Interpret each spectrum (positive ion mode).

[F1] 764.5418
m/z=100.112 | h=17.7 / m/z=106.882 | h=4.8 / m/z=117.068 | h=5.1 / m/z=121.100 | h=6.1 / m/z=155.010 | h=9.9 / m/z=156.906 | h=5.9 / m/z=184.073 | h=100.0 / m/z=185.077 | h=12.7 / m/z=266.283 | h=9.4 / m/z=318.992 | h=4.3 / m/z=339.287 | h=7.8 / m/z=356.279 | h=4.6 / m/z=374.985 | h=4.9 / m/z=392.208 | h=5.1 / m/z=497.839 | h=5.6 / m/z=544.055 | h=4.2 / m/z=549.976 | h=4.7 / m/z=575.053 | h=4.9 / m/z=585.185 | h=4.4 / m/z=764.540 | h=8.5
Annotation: Probably PS 34:0, C40H78NO10P, as [M+H]+. This scan alone may not settle the call. Estimated probability 0.90. RT 2636 s.
Assigned peaks: m/z 100.112 C6H14N+ | m/z 121.100 C9H13+ | m/z 155.010 C3H8O5P+ | m/z 184.073 C5H15NO4P+ | m/z 266.283 C18H36N+ | m/z 356.279 C20H38NO4+ | m/z 392.208 C21H30NO6+ | m/z 764.540 C40H79NO10P+ (precursor)

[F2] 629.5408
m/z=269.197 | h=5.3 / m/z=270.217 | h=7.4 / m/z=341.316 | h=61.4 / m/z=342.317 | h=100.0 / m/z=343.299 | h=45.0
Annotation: Tentative composition C41H71O4+. The selected precursor is its M+2 isotope peak. RT 2821 s.

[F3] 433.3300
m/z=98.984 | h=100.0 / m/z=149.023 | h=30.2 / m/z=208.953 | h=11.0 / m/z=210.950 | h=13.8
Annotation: Tentative composition C27H45O4+. Much of the strong signal is not assigned to this ion. RT 2648 s.

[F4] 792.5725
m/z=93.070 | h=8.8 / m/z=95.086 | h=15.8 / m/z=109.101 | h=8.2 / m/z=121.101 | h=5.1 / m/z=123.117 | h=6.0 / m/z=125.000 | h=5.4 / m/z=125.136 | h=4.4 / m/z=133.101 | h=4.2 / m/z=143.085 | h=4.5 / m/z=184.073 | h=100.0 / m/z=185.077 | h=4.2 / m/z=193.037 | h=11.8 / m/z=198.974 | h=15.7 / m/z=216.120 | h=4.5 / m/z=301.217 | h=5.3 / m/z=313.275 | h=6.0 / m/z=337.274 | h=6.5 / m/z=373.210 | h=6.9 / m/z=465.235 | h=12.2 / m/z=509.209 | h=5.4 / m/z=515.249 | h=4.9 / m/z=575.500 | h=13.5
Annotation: Probably PS 36:0, C42H82NO10P, as [M+H]+. Estimated probability 0.74. RT 2703 s.
Assigned peaks: m/z 93.070 C7H9+ | m/z 95.086 C7H11+ | m/z 109.101 C8H13+ | m/z 121.101 C9H13+ | m/z 123.117 C9H15+ | m/z 125.000 C2H6O4P+ | m/z 133.101 C10H13+ | m/z 143.085 C11H11+ | m/z 184.073 C5H15NO4P+ | m/z 193.037 C9H7NO4+• | m/z 301.217 C20H29O2+ | m/z 313.275 C19H37O3+ | m/z 337.274 C21H37O3+

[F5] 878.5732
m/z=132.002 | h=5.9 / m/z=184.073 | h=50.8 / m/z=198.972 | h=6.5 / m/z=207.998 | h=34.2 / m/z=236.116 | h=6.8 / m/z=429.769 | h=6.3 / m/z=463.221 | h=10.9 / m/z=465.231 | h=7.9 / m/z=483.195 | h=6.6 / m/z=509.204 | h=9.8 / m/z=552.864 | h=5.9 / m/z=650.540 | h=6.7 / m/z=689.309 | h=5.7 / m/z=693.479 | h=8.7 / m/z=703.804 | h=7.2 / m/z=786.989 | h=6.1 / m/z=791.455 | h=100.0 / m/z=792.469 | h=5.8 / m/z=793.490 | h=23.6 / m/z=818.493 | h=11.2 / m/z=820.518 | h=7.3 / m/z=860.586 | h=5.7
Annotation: Tentative composition C45H85NO13P+. RT 2615 s.

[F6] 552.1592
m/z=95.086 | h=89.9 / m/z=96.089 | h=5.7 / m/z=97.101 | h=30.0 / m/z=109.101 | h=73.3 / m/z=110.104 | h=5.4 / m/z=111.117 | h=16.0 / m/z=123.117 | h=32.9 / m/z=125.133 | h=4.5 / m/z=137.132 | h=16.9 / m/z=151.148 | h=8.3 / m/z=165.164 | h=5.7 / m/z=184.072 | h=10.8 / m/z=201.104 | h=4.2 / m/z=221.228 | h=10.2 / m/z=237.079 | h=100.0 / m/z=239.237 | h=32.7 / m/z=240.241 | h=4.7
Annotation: Ranked ion formulas (unconfirmed): C29H31NO6PS+ (80% of fragment height); C20H31N3O13P+ (80% of fragment height). If right, neutral C29H30NO6PS, [M+H]+. Under C29H31NO6PS+: peaks explained: 184.072 C5H15NO4P+, 165.164 C12H21+, 151.148 C11H19+, 137.132 C10H17+, 125.133 C9H17+, 123.117 C9H15+, 111.117 C8H15+, 109.101 C8H13+, 97.101 C7H13+, 95.086 C7H11+. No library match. RT 2724 s.

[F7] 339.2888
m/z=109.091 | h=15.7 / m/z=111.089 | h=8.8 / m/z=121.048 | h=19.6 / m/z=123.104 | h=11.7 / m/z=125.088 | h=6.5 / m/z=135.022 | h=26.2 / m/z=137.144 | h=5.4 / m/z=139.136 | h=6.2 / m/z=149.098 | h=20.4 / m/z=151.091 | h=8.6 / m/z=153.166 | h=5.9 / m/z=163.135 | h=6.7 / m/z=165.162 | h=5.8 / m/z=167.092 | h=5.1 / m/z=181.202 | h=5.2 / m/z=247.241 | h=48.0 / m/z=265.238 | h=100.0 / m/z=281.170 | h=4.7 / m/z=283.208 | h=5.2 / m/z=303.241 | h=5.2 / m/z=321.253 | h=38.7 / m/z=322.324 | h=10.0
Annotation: Tentative composition C21H39O3+. Much of the strong signal is not assigned to this ion. RT 2643 s.

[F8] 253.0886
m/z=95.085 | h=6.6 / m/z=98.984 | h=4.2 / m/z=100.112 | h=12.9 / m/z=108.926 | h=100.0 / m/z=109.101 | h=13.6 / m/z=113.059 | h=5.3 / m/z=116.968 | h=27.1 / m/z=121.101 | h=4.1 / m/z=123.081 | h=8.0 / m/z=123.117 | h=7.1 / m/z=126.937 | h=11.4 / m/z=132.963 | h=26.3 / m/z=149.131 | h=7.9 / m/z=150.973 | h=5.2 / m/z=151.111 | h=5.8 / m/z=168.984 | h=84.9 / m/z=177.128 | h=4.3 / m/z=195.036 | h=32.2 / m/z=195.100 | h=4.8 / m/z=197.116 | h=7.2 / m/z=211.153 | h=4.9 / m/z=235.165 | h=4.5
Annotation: Small ions: 123.117 C9H15+, 123.081 C8H11O+, 109.101 C8H13+, 95.085 C7H11+. Formula: undetermined. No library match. RT 2593 s.

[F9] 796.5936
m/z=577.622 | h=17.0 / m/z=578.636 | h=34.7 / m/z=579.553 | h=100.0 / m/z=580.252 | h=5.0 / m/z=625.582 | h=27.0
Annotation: Tentative composition C42H85NO10P+. The selected precursor is its M+2 isotope peak. RT 2826 s.

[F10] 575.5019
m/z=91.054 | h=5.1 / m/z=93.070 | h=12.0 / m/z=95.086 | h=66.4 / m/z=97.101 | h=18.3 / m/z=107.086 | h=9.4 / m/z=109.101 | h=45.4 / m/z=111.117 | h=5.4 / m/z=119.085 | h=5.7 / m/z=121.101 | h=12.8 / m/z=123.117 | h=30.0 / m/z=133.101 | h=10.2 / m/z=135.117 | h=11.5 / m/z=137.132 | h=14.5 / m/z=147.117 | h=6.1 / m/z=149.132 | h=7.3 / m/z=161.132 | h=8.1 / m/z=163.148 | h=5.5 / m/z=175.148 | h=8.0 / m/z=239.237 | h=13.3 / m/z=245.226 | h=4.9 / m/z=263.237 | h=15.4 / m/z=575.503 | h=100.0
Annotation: Tentative composition C37H67O4+. Estimated probability 0.56. RT 2600 s.
Assigned peaks: m/z 91.054 C7H7+ | m/z 93.070 C7H9+ | m/z 95.086 C7H11+ | m/z 97.101 C7H13+ | m/z 107.086 C8H11+ | m/z 109.101 C8H13+ | m/z 111.117 C8H15+ | m/z 119.085 C9H11+ | m/z 121.101 C9H13+ | m/z 123.117 C9H15+ | m/z 133.101 C10H13+ | m/z 135.117 C10H15+ | m/z 137.132 C10H17+ | m/z 147.117 C11H15+ | m/z 149.132 C11H17+ | m/z 161.132 C12H17+ | m/z 163.148 C12H19+ | m/z 175.148 C13H19+ | m/z 239.237 C16H31O+ | m/z 245.226 C18H29+ | m/z 263.237 C18H31O+ | m/z 575.503 C37H67O4+ (precursor)

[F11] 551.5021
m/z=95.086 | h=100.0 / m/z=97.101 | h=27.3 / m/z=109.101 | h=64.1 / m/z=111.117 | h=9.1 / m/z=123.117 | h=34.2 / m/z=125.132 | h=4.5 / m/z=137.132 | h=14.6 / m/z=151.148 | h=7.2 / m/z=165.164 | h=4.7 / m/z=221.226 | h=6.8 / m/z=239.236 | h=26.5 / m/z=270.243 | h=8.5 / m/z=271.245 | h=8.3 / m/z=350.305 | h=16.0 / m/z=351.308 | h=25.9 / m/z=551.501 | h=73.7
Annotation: Ion formula C35H67O4+; adduct and structure open. Class: Glycerolipids. Estimated probability 1.00. RT 2808 s.
Assigned peaks: m/z 95.086 C7H11+ | m/z 97.101 C7H13+ | m/z 109.101 C8H13+ | m/z 111.117 C8H15+ | m/z 123.117 C9H15+ | m/z 125.132 C9H17+ | m/z 137.132 C10H17+ | m/z 151.148 C11H19+ | m/z 165.164 C12H21+ | m/z 221.226 C16H29+ | m/z 239.236 C16H31O+ | m/z 551.501 C35H67O4+ (precursor)

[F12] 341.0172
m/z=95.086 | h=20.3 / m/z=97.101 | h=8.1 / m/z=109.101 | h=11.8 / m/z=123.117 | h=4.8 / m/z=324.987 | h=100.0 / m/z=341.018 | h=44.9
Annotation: Small ions: 109.101 C8H13+, 97.101 C7H13+, 95.086 C7H11+. Ranked ion formulas (unconfirmed): C10H15O9P2+ (82% of fragment height). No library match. RT 2839 s.

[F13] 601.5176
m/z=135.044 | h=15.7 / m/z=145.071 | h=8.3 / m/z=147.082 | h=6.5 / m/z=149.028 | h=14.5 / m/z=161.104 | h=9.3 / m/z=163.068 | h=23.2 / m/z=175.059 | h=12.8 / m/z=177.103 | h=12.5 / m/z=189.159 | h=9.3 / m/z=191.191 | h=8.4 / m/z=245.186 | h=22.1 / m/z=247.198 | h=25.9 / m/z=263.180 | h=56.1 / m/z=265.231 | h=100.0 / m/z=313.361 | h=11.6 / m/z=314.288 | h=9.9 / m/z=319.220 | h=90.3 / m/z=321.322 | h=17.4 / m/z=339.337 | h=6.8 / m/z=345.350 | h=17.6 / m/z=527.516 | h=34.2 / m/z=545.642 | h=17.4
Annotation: Tentative composition C39H69O4+. This scan alone may not settle the call. RT 2639 s.

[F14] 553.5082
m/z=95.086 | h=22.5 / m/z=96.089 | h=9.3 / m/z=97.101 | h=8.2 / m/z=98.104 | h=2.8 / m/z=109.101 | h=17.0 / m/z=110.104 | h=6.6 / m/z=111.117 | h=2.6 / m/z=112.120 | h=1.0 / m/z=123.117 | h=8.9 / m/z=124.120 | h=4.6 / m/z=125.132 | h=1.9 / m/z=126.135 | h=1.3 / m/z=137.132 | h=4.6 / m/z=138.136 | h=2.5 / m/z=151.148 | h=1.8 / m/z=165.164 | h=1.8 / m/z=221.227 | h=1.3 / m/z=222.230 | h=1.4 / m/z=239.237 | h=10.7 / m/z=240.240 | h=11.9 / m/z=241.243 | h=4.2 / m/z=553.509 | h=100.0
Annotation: Small ions: 165.164 C12H21+, 151.148 C11H19+, 137.132 C10H17+, 125.132 C9H17+, 123.117 C9H15+, 111.117 C8H15+, 109.101 C8H13+, 97.101 C7H13+, 95.086 C7H11+. Formula: undetermined. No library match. RT 2788 s.

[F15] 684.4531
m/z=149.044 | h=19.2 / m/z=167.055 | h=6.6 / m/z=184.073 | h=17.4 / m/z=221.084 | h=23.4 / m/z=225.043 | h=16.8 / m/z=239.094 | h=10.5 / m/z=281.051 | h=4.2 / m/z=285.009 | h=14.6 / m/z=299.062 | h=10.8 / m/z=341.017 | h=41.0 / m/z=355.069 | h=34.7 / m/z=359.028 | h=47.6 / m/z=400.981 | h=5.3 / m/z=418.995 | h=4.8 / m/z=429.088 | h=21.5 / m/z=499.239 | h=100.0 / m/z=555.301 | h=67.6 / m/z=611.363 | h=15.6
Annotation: Likely siloxane background ion. Estimated probability 0.95. RT 2821 s.

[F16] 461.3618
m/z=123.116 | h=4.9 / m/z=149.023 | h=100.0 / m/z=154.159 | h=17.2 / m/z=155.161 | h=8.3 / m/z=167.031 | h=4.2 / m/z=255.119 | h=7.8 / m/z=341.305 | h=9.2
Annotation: Tentative composition C29H49O4+. Another ion of the same compound would help confirm this. Estimated probability 0.68. RT 2612 s.
Assigned peaks: m/z 123.116 C9H15+ | m/z 149.023 C8H5O3+ | m/z 341.305 C21H41O3+

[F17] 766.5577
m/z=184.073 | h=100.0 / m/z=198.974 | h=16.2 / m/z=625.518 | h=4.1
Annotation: Tentative composition C40H81NO10P+. This scan alone may not settle the call. Estimated probability 0.74. RT 2796 s.
Assigned peaks: m/z 184.073 C5H15NO4P+ | m/z 625.518 C34H74O7P+

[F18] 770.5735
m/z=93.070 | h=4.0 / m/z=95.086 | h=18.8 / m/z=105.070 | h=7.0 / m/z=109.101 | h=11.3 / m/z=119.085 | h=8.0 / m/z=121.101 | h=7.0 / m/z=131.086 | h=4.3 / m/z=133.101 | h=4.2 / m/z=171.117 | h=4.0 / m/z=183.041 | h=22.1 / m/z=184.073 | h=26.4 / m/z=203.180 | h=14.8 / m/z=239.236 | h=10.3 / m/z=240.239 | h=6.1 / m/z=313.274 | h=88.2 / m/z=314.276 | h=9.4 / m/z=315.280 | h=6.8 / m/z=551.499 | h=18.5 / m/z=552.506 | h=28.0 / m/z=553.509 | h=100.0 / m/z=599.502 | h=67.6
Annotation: Small ions: 121.101 C9H13+, 119.085 C9H11+, 109.101 C8H13+, 105.070 C8H9+, 95.086 C7H11+. Formula: undetermined. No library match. RT 2768 s.

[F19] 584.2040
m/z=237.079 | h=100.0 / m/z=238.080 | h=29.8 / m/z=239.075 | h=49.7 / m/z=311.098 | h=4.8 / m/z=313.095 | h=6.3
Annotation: Ranked ion formulas (unconfirmed): C29H34N3O8S+ (100% of fragment height). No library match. RT 2667 s.

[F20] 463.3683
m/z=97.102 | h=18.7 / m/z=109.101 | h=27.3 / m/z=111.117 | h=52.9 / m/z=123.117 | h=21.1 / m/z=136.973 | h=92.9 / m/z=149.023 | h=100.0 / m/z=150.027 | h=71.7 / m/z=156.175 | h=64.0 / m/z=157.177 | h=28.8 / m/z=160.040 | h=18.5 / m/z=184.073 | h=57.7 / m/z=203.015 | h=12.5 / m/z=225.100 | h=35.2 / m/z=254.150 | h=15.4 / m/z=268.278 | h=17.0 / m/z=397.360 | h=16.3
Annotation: Small ions: 156.175 C10H22N+, 123.117 C9H15+, 111.117 C8H15+, 109.101 C8H13+, 97.102 C7H13+. Formula: undetermined. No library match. RT 2744 s.

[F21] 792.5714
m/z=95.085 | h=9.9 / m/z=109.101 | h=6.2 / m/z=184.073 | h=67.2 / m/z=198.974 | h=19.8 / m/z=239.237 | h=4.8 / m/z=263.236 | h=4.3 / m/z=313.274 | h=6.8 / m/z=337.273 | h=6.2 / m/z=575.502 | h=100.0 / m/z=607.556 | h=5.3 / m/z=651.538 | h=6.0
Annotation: Small ions: 109.101 C8H13+, 95.085 C7H11+. Formula: undetermined. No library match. RT 2641 s.

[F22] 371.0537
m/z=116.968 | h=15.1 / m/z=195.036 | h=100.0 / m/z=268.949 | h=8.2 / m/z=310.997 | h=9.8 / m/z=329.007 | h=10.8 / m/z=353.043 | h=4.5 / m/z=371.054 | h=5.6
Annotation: Likely metal adduct ion. Estimated probability 0.78. RT 2651 s.

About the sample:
Source: Mus musculus
Instrument: LTQ Orbitrap Velos Pro
This injection: time: 7 days; method: lipidomics LC-MS/MS positive mode, LTQ Orbitrap Velos Pro; material: lung
Title: Mouse lung lipidomics response to a wild type infectious clone of H7N9 Influenza virus and mutants
Keywords: omics, lipidomics, H7N9
Repository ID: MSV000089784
